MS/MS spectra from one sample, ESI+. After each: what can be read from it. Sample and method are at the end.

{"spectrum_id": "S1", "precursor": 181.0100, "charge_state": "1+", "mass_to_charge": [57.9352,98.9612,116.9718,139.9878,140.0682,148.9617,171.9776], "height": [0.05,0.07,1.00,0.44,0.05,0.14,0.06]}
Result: Reads as inorganic or metal-containing ion. Confidence 0.80. RT 521 s.

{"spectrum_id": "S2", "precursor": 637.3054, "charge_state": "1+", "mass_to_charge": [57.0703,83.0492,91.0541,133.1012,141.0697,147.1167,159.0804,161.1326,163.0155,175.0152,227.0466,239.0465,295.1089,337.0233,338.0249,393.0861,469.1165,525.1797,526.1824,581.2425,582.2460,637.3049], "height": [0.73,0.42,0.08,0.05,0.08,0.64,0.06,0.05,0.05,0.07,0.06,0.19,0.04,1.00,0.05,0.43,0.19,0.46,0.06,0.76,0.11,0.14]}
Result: Ion formula probably C33H51O8P2+. Confidence 0.66. RT 521 s.
Structure candidates for C33H50O8P2 [M+H]+, most likely first: CC(C)(C)c1ccc(OP2(=O)OCC3(CO2)COP(=O)(Oc2ccc(C(C)(C)C)cc2C(C)(C)C)OC3)c(C(C)(C)C)c1, p=0.49 | something else, p=0.51
Peak formulas, by exact mass: 637.3049: precursor | 581.2425: C29H43O8P2+ (loss of C4H8) | 525.1797: C25H35O8P2+ | 469.1165: C21H27O8P2+ | 393.0861: C15H23O8P2+ | 337.0233: C11H15O8P2+ | 295.1089: C15H20O4P+ | 239.0465: C11H12O4P+ | 227.0466: C10H12O4P+ | 175.0152: C6H8O4P+ | 163.0155: C5H8O4P+ | 161.1326: C12H17+ | 159.0804: C11H11O+ | 147.1167: C11H15+ | 141.0697: C11H9+ | 133.1012: C10H13+ | 91.0541: C7H7+ | 83.0492: C5H7O+ | 57.0703: C4H9+

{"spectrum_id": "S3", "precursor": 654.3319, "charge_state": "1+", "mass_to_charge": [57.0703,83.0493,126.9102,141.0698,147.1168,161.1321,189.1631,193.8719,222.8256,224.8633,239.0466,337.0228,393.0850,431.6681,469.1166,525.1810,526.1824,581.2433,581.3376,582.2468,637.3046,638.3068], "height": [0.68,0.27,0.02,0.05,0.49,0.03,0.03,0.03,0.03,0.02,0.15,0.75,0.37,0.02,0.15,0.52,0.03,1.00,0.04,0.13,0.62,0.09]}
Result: Ion formula probably C33H54NO8P2+. Confidence 0.79. RT 521 s.
Structure candidates for C33H50O8P2 [M+NH4]+, most likely first: CC(C)(C)c1ccc(OP2(=O)OCC3(CO2)COP(=O)(Oc2ccc(C(C)(C)C)cc2C(C)(C)C)OC3)c(C(C)(C)C)c1, p=0.51 | something else, p=0.49
Peak formulas, by exact mass: 637.3046: C33H51O8P2+ (loss of NH3) | 581.2433: C29H43O8P2+ (loss of C4H11N) | 525.1810: C25H35O8P2+ | 469.1166: C21H27O8P2+ | 393.0850: C15H23O8P2+ | 337.0228: C11H15O8P2+ | 239.0466: C11H12O4P+ | 147.1168: C11H15+ | 141.0698: C11H9+ | 83.0493: C5H7O+ | 57.0703: C4H9+

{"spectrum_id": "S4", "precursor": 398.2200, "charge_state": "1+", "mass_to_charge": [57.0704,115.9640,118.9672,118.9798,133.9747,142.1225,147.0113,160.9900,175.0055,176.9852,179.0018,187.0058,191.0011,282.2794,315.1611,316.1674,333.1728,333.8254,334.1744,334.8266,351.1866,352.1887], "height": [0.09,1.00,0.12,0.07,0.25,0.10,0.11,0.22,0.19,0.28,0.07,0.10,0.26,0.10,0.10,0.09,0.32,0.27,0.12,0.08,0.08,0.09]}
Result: Fragments with one fitting formula: 142.1225 C8H16NO+, 57.0704 C4H9+. RT 523 s.

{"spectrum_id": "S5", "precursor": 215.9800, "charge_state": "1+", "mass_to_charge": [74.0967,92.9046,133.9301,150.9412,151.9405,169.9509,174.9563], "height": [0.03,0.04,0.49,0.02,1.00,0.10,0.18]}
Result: Reads as inorganic or metal-containing ion. Confidence 0.80. RT 523 s.

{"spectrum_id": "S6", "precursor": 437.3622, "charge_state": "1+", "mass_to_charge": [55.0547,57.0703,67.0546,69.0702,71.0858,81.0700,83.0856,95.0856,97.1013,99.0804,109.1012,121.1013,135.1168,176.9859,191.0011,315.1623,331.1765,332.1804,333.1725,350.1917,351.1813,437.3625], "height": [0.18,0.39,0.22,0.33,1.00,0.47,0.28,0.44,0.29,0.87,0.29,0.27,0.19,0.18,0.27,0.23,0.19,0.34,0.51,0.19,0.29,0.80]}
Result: Ion formula probably C27H49O4+. RT 524 s.
Peak formulas, by exact mass: 437.3625: precursor | 135.1168: C10H15+ | 121.1013: C9H13+ | 109.1012: C8H13+ | 99.0804: C6H11O+ | 97.1013: C7H13+ | 95.0856: C7H11+ | 83.0856: C6H11+ | 81.0700: C6H9+ | 71.0858: C5H11+ | 69.0702: C5H9+ | 67.0546: C5H7+ | 57.0703: C4H9+ | 55.0547: C4H7+

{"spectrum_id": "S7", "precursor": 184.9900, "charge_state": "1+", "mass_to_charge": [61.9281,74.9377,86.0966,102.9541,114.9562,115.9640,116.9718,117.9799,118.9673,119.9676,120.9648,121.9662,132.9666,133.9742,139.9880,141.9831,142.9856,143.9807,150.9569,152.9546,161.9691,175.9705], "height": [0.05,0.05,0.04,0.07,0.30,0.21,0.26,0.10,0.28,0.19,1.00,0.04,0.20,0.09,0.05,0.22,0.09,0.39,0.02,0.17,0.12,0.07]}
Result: Reads as inorganic or metal-containing ion. Confidence 0.80. RT 524 s.

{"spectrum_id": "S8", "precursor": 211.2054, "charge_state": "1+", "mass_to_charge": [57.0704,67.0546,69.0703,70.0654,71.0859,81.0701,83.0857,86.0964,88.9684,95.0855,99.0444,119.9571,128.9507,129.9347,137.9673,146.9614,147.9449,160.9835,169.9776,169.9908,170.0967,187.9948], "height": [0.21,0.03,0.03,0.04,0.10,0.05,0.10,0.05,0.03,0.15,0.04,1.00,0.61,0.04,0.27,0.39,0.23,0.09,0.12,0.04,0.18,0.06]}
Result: The ion is C14H27O+. This scan alone may not settle the call. Some main peaks are unassigned, so the spectrum may be mixed. RT 525 s.

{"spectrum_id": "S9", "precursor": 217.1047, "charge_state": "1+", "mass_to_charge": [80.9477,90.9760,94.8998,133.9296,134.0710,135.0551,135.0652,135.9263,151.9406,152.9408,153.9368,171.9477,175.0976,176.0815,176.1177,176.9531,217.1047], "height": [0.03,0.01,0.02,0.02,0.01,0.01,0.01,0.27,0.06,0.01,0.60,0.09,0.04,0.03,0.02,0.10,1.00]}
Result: Reads as inorganic or metal-containing ion. This scan alone may not settle the call. Confidence 0.78. RT 526 s.

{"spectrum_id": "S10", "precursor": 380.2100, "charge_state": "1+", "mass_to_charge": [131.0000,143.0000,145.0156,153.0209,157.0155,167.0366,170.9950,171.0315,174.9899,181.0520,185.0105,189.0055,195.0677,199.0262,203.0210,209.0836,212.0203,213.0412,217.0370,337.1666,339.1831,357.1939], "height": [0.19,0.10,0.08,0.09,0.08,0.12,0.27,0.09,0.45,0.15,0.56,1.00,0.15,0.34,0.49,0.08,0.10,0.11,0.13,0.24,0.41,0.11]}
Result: Reads as metal adduct ion. Confidence 0.87. RT 528 s.

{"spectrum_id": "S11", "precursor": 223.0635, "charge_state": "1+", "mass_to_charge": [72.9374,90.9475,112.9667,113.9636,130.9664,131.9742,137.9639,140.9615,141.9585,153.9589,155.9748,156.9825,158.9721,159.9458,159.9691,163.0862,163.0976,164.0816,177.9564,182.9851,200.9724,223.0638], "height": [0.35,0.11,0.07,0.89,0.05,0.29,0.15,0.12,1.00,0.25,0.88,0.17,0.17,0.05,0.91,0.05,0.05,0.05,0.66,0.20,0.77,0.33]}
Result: Reads as inorganic or metal-containing ion. Confidence 0.80. RT 528 s.

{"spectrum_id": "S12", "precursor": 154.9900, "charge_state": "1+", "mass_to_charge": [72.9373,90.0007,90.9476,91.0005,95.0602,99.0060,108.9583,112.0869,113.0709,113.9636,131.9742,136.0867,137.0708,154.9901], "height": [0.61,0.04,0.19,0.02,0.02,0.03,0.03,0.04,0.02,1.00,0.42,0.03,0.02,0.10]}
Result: Reads as inorganic or metal-containing ion. Confidence 0.80. RT 529 s.

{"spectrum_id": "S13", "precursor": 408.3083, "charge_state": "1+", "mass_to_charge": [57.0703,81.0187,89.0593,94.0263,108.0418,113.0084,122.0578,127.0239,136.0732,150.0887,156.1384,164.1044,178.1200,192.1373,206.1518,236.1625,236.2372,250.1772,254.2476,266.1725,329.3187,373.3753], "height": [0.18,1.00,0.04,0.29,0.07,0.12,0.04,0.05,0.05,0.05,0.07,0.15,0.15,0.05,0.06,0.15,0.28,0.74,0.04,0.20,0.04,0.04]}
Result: Fragments with one fitting formula: 156.1384 C9H18NO+, 57.0703 C4H9+. RT 530 s.

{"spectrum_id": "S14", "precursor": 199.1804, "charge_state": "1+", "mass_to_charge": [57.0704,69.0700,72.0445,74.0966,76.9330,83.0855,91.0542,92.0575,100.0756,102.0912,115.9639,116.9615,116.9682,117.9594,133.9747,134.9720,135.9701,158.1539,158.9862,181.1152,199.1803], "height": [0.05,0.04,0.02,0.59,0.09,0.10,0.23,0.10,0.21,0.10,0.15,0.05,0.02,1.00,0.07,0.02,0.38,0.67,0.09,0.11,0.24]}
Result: The ion is C11H23N2O+. Likely class: Organic carbonic acids and derivatives. Confidence 0.96. RT 530 s.
Peak formulas, by exact mass: 199.1803: precursor | 158.1539: C9H20NO+ (loss of C2H3N) | 102.0912: C5H12NO+ (loss of C6H11N) | 100.0756: C5H10NO+ (loss of C6H13N) | 91.0542: C7H7+ | 83.0855: C6H11+ | 74.0966: C4H12N+ | 69.0700: C5H9+ | 57.0704: C4H9+

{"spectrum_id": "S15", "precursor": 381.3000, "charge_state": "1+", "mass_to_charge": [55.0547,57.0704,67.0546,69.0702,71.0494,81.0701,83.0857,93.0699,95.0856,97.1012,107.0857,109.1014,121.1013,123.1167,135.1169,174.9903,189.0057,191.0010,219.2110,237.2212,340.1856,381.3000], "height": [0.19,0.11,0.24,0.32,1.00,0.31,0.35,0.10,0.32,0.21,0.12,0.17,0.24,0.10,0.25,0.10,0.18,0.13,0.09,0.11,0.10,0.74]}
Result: Ion formula probably C23H41O4+. RT 531 s.
Peak formulas, by exact mass: 381.3000: precursor | 237.2212: C16H29O+ | 219.2110: C16H27+ | 135.1169: C10H15+ | 123.1167: C9H15+ | 121.1013: C9H13+ | 109.1014: C8H13+ | 107.0857: C8H11+ | 97.1012: C7H13+ | 95.0856: C7H11+ | 93.0699: C7H9+ | 83.0857: C6H11+ | 81.0701: C6H9+ | 71.0494: C4H7O+ | 69.0702: C5H9+ | 67.0546: C5H7+ | 57.0704: C4H9+ | 55.0547: C4H7+

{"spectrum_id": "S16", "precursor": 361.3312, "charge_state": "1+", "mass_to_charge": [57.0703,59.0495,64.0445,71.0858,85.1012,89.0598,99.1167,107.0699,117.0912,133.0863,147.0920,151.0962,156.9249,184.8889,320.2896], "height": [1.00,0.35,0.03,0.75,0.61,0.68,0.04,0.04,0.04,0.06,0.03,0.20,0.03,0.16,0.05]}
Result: Tentatively 2-[2-(2-pentadecoxyethoxy)ethoxy]ethanol, CCCCCCCCCCCCCCCOCCOCCOCCO or a related isomer (C21H44O4, [M+H]+). Likely class: Organooxygen compounds. Confidence 0.63. RT 531 s.
Structure candidates for C21H44O4 [M+H]+, most likely first: 2-[2-(2-pentadecoxyethoxy)ethoxy]ethanol, CCCCCCCCCCCCCCCOCCOCCOCCO, p=0.63 | something else, p=0.37
Peak formulas, by exact mass: 151.0962: C6H15O4+ | 117.0912: C6H13O2+ | 99.1167: C7H15+ | 85.1012: C6H13+ | 71.0858: C5H11+ | 59.0495: C3H7O+ | 57.0703: C4H9+

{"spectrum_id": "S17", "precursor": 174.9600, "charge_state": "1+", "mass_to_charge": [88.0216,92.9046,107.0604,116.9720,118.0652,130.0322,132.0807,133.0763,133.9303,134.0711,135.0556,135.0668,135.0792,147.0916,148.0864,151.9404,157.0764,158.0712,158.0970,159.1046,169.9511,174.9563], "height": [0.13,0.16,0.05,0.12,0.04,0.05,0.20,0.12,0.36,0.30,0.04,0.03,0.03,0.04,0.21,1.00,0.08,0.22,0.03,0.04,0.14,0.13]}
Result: No annotation. RT 531 s.

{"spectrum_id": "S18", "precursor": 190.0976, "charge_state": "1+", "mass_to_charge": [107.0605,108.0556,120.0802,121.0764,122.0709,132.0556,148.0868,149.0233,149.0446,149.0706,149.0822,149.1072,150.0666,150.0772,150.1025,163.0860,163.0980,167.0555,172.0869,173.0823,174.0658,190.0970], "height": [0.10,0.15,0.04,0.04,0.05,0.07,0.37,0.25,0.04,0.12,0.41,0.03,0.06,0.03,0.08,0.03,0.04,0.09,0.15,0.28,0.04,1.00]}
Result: C10H12N3O+; most likely C10H11N3O as [M+H]+. No structure assigned. Confidence 0.74. RT 531 s.
Structure candidates for C10H11N3O [M+H]+, most likely first: Cc1cc(C)n2c(=O)cc(C)nc2n1 (in silico), p=0.10 | something else, p=0.90
Peak formulas, by exact mass: 190.0970: precursor | 174.0658: C9H8N3O+ (loss of CH4) | 172.0869: C10H10N3+ (loss of H2O) | 163.0860: C9H11N2O+ (loss of HCN) | 150.0666: C7H8N3O+ (loss of C3H4) | 149.0706: C8H9N2O+ (loss of C2H3N) | 148.0868: C8H10N3+ (loss of C2H2O) | 132.0556: C7H6N3+ (loss of C3H6O) | 122.0709: C6H8N3+ (loss of C4H4O) | 121.0764: C7H9N2+ (loss of C3H3NO) | 120.0802: C8H10N+ (loss of C2H2N2O) | 108.0556: C5H6N3+ (loss of C5H6O) | 107.0605: C6H7N2+ (loss of C4H5NO)

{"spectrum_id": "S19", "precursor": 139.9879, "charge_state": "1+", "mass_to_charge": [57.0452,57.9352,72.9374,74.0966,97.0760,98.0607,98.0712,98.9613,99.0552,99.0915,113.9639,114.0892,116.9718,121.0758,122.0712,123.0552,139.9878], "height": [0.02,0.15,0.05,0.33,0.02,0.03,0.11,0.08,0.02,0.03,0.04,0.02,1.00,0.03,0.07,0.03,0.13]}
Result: Reads as nickel adduct ion (NiC4H6N2+). Confidence 0.60. RT 533 s.

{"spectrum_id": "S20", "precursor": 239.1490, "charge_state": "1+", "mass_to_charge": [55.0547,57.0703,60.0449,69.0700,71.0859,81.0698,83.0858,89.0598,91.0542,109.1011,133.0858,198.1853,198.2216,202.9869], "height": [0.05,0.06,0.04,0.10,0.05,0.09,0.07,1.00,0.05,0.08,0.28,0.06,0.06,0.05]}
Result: Tentatively pentaethylene glycol, OCCOCCOCCOCCOCCO (C10H22O6, [M+H]+). Likely class: Organooxygen compounds. Confidence 0.64. RT 533 s.
Structure candidates for C10H22O6 [M+H]+, most likely first: pentaethylene glycol, OCCOCCOCCOCCOCCO, p=0.64 | something else, p=0.36
Peak formulas, by exact mass: 133.0858: C6H13O3+ | 109.1011: C8H13+ | 91.0542: C7H7+ | 89.0598: C4H9O2+ | 83.0858: C6H11+ | 81.0698: C6H9+ | 71.0859: C5H11+ | 69.0700: C5H9+ | 57.0703: C4H9+ | 55.0547: C4H7+

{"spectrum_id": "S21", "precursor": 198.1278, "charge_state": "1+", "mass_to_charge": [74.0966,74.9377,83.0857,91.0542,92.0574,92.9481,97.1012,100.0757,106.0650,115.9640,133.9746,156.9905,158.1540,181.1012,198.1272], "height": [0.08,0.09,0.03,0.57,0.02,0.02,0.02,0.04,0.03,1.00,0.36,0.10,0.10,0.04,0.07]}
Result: The ion is C14H16N+. Some main peaks are unassigned, so the spectrum may be mixed. RT 535 s.

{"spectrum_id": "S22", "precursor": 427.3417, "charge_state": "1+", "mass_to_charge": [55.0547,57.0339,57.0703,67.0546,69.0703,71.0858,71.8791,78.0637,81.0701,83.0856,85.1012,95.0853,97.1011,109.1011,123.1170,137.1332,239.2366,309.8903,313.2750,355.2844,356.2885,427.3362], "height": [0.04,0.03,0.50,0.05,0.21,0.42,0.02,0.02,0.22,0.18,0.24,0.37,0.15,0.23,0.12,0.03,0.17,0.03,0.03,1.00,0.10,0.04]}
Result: Ion formula probably C25H47O5+. RT 535 s.
Peak formulas, by exact mass: 355.2844: C21H39O4+ (loss of C4H8O) | 239.2366: C16H31O+ | 123.1170: C9H15+ | 109.1011: C8H13+ | 97.1011: C7H13+ | 95.0853: C7H11+ | 85.1012: C6H13+ | 83.0856: C6H11+ | 81.0701: C6H9+ | 71.0858: C5H11+ | 69.0703: C5H9+ | 67.0546: C5H7+ | 57.0703: C4H9+

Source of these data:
Source given for the study: food fermentation metagenome
Instrument: Q Exactive
Preparation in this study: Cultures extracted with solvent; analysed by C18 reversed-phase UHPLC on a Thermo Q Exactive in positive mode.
Method: C18 RP-UHPLC positive, Q Exactive
Title: cheese cultures - Jan 2018
